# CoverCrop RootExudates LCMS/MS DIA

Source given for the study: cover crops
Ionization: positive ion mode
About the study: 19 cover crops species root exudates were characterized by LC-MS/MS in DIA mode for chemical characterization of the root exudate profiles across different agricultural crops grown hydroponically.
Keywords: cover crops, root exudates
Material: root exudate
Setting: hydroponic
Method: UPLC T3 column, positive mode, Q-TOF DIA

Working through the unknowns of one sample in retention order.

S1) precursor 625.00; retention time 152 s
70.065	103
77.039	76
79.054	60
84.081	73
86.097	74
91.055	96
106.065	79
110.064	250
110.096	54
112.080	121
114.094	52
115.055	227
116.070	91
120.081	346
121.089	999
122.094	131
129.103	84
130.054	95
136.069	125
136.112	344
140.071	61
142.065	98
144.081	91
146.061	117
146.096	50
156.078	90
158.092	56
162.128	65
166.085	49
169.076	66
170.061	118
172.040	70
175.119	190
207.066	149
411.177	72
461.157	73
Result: Reads as inorganic or metal-containing ion. This scan alone may not settle the call.

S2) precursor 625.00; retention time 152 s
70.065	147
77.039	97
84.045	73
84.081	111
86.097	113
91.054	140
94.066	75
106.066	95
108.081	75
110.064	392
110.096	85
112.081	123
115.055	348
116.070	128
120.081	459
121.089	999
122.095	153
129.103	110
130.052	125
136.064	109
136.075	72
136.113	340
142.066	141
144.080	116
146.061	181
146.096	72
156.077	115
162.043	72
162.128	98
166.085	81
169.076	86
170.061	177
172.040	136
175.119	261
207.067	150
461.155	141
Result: Reads as inorganic or metal-containing ion. This scan alone may not settle the call.

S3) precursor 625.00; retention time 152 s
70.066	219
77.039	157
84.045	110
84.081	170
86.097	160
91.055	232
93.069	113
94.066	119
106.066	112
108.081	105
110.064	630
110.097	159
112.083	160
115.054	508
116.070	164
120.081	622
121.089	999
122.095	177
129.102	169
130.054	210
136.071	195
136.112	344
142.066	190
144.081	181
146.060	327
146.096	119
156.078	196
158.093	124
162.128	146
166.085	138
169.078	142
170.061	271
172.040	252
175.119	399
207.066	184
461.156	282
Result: Reads as inorganic or metal-containing ion. This scan alone may not settle the call.
